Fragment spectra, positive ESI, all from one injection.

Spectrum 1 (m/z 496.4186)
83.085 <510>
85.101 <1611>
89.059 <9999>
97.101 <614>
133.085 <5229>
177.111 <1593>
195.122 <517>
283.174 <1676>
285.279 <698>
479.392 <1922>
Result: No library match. No formula scored well. Small ions: 133.085 C6H13O3+, 97.101 C7H13+, 89.059 C4H9O2+, 85.101 C6H13+, 83.085 C6H11+. Commonly read as 133.085 (polyethylene glycol unit), 89.059 (polyethylene glycol unit), though other structures fit. RT 11.3 min.

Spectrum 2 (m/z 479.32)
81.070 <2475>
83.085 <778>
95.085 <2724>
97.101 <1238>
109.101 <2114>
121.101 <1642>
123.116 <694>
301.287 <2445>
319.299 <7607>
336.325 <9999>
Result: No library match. No formula scored well. Small ions: 123.116 C9H15+, 121.101 C9H13+, 109.101 C8H13+, 97.101 C7H13+, 95.085 C7H11+, 83.085 C6H11+, 81.070 C6H9+. RT 11.2 min.

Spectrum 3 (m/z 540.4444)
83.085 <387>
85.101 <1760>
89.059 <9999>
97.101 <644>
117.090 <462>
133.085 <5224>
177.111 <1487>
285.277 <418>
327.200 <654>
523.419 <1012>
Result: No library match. No formula scored well. Small ions: 133.085 C6H13O3+, 97.101 C7H13+, 89.059 C4H9O2+, 85.101 C6H13+. Commonly read as 133.085 (polyethylene glycol unit), 89.059 (polyethylene glycol unit), though other structures fit. RT 11.3 min.

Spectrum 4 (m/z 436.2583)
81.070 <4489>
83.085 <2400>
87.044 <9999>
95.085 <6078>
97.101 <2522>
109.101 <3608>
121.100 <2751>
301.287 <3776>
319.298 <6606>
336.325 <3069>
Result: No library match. No formula scored well. Small ions: 121.100 C9H13+, 109.101 C8H13+, 97.101 C7H13+, 95.085 C7H11+, 87.044 C4H7O2+, 83.085 C6H11+, 81.070 C6H9+. RT 11.2 min.

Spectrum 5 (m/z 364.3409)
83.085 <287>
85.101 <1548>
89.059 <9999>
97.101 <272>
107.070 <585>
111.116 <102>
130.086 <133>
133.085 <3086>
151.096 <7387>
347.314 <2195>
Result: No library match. No formula scored well. Small ions: 151.096 C6H15O4+, 133.085 C6H13O3+, 107.070 C4H11O3+, 89.059 C4H9O2+, 85.101 C6H13+. Commonly read as 133.085 (polyethylene glycol unit), 89.059 (polyethylene glycol unit), though other structures fit. RT 11.4 min.

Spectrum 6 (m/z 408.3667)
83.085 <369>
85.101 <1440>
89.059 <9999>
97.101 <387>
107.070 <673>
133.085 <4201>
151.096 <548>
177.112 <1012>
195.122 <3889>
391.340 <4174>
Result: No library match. No formula scored well. Small ions: 151.096 C6H15O4+, 133.085 C6H13O3+, 107.070 C4H11O3+, 89.059 C4H9O2+, 85.101 C6H13+. Commonly read as 133.085 (polyethylene glycol unit), 89.059 (polyethylene glycol unit), though other structures fit. RT 11.3 min.

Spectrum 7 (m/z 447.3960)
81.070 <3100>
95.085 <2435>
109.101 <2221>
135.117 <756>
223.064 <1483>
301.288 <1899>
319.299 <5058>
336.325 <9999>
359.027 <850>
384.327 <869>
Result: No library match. No formula scored well. Small ions: 135.117 C10H15+, 109.101 C8H13+, 95.085 C7H11+, 81.070 C6H9+. RT 11.2 min.

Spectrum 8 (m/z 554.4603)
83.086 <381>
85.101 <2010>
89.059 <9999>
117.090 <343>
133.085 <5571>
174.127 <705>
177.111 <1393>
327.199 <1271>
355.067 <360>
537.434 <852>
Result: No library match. No formula scored well. Small ions: 174.127 C12H16N+, 133.085 C6H13O3+, 89.059 C4H9O2+, 85.101 C6H13+. Commonly read as 133.085 (polyethylene glycol unit), 89.059 (polyethylene glycol unit), though other structures fit. RT 11.5 min.

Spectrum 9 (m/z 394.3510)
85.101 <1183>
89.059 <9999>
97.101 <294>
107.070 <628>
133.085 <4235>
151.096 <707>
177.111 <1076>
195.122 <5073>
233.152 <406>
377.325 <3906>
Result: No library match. No formula scored well. Small ions: 151.096 C6H15O4+, 133.085 C6H13O3+, 107.070 C4H11O3+, 89.059 C4H9O2+, 85.101 C6H13+. Commonly read as 133.085 (polyethylene glycol unit), 89.059 (polyethylene glycol unit), though other structures fit. RT 11.1 min.

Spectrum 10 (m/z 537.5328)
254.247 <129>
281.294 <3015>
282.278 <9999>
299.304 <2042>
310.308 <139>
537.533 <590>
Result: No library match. No formula scored well. RT 11.5 min.

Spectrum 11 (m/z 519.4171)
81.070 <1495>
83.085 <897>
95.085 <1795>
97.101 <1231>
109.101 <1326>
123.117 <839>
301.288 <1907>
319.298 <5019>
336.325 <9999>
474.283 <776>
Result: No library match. No formula scored well. Small ions: 123.117 C9H15+, 109.101 C8H13+, 97.101 C7H13+, 95.085 C7H11+, 83.085 C6H11+, 81.070 C6H9+. RT 11.4 min.

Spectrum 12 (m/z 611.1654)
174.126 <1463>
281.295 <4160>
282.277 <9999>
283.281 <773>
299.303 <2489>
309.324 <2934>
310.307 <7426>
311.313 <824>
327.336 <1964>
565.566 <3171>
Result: Likely siloxane background ion. A better scan would help confirm this. Estimated probability 0.93. RT 11.5 min.

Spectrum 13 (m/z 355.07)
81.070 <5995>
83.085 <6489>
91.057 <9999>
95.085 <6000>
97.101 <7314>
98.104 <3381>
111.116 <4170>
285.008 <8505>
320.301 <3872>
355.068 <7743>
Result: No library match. No formula scored well. Small ions: 111.116 C8H15+, 97.101 C7H13+, 95.085 C7H11+, 83.085 C6H11+, 81.070 C6H9+. RT 11.2 min.

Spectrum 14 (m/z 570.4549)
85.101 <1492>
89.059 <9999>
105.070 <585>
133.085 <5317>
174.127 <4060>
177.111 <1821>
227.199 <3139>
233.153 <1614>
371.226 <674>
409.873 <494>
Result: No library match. No formula scored well. Small ions: 174.127 C12H16N+, 133.085 C6H13O3+, 105.070 C8H9+, 89.059 C4H9O2+, 85.101 C6H13+. Commonly read as 133.085 (polyethylene glycol unit), 89.059 (polyethylene glycol unit), though other structures fit. RT 11.1 min.

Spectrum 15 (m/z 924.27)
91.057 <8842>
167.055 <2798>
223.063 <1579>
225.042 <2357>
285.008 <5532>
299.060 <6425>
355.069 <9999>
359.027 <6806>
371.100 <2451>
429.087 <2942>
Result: Likely siloxane background ion. Estimated probability 0.95. RT 11.3 min.

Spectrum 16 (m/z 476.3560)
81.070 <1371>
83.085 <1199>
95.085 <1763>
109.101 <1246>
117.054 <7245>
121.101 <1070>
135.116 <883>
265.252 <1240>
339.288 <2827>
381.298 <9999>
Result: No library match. No formula scored well. Small ions: 135.116 C10H15+, 121.101 C9H13+, 117.054 C5H9O3+, 109.101 C8H13+, 95.085 C7H11+, 83.085 C6H11+, 81.070 C6H9+. RT 11.1 min.

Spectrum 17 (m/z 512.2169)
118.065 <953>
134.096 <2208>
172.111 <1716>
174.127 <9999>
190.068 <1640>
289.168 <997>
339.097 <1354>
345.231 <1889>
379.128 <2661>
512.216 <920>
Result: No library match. No formula scored well. Small ions: 174.127 C12H16N+, 172.111 C12H14N+, 134.096 C9H12N+, 118.065 C8H8N+. RT 11.4 min.

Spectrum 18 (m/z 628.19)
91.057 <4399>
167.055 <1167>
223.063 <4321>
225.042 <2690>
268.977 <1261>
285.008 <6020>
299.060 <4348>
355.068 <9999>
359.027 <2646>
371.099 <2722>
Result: Likely siloxane background ion. Estimated probability 0.95. RT 11.5 min.

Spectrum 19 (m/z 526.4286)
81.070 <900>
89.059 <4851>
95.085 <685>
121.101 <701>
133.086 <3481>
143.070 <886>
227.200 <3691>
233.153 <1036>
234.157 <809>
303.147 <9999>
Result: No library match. No formula scored well. Small ions: 143.070 C7H11O3+, 133.086 C6H13O3+, 121.101 C9H13+, 95.085 C7H11+, 89.059 C4H9O2+, 81.070 C6H9+. Commonly read as 133.086 (polyethylene glycol unit), 89.059 (polyethylene glycol unit), though other structures fit. RT 11.1 min.

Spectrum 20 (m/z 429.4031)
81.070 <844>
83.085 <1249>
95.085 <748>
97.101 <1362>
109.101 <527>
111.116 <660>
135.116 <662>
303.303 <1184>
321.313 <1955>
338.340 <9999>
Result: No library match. No formula scored well. Small ions: 135.116 C10H15+, 111.116 C8H15+, 109.101 C8H13+, 97.101 C7H13+, 95.085 C7H11+, 83.085 C6H11+, 81.070 C6H9+. RT 11.5 min.

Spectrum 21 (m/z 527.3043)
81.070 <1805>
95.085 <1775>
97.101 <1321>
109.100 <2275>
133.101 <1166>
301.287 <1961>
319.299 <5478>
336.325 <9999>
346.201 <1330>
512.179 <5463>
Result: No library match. No formula scored well. Small ions: 133.101 C10H13+, 109.100 C8H13+, 97.101 C7H13+, 95.085 C7H11+, 81.070 C6H9+. RT 11.3 min.

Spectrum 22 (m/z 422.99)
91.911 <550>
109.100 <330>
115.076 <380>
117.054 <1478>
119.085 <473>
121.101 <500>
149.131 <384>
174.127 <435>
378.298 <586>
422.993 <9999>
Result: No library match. No formula scored well. Small ions: 174.127 C12H16N+, 149.131 C11H17+, 121.101 C9H13+, 119.085 C9H11+, 117.054 C5H9O3+, 109.100 C8H13+. RT 11.2 min.

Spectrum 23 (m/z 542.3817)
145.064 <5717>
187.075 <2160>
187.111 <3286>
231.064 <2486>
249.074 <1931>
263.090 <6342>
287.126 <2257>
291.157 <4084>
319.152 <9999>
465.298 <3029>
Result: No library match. No formula scored well. RT 11.2 min.

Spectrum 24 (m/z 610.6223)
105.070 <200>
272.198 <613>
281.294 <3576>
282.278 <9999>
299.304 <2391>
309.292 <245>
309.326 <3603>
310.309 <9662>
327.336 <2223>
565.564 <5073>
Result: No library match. No formula scored well. RT 11.4 min.

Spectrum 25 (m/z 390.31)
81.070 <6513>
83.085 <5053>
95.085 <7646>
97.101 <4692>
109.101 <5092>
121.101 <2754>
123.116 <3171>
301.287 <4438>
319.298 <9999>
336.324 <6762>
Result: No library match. No formula scored well. Small ions: 123.116 C9H15+, 121.101 C9H13+, 109.101 C8H13+, 97.101 C7H13+, 95.085 C7H11+, 83.085 C6H11+, 81.070 C6H9+. RT 11.1 min.

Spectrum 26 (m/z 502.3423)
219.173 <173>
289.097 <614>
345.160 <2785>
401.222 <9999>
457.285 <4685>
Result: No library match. No formula scored well. RT 11.5 min.

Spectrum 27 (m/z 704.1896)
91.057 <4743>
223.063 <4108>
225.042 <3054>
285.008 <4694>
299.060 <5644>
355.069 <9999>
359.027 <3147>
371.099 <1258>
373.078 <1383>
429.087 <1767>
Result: Likely siloxane background ion. Estimated probability 0.95. RT 11.3 min.

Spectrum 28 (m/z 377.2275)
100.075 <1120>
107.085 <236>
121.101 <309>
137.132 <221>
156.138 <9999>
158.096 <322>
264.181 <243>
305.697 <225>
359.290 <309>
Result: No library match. No formula scored well. Small ions: 156.138 C9H18NO+, 100.075 C5H10NO+. RT 11.2 min.

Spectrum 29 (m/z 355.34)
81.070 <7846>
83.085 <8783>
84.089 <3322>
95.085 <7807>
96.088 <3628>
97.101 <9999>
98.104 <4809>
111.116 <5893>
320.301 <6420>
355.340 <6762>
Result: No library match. No formula scored well. Small ions: 111.116 C8H15+, 97.101 C7H13+, 95.085 C7H11+, 83.085 C6H11+, 81.070 C6H9+. RT 11.2 min.

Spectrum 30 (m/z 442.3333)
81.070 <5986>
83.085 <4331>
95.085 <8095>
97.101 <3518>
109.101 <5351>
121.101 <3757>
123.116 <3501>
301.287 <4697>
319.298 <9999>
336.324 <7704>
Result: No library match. No formula scored well. Small ions: 123.116 C9H15+, 121.101 C9H13+, 109.101 C8H13+, 97.101 C7H13+, 95.085 C7H11+, 83.085 C6H11+, 81.070 C6H9+. RT 11.4 min.

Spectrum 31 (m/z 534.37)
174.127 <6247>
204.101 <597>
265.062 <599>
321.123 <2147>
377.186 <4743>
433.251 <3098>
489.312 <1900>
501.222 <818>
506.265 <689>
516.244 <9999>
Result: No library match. No formula scored well. Small ions: 174.127 C12H16N+. RT 11.4 min.

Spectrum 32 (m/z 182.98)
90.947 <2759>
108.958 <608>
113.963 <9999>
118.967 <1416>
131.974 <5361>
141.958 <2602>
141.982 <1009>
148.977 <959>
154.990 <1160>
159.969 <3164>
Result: Likely inorganic or metal-containing ion. Estimated probability 0.80. RT 11.3 min.

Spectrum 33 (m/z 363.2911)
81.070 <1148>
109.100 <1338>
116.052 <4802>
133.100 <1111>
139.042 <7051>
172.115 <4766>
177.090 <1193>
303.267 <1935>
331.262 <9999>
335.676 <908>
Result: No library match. No formula scored well. Small ions: 133.100 C10H13+, 109.100 C8H13+, 81.070 C6H9+. RT 11.3 min.

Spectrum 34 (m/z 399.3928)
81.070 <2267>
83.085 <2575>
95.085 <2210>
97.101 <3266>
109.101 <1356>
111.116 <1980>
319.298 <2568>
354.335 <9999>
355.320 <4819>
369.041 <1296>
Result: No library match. No formula scored well. Small ions: 111.116 C8H15+, 109.101 C8H13+, 97.101 C7H13+, 95.085 C7H11+, 83.085 C6H11+, 81.070 C6H9+. RT 11.2 min.

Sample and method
Source given for the study: environmental samples
Instrument: Q Exactive
Sample metadata: method: C18 reverse phase, positive mode, Q Exactive; extract: solid phase extraction (PPL), methanol; material: soil dissolved organic matter
Project: Soil DOM
Tags: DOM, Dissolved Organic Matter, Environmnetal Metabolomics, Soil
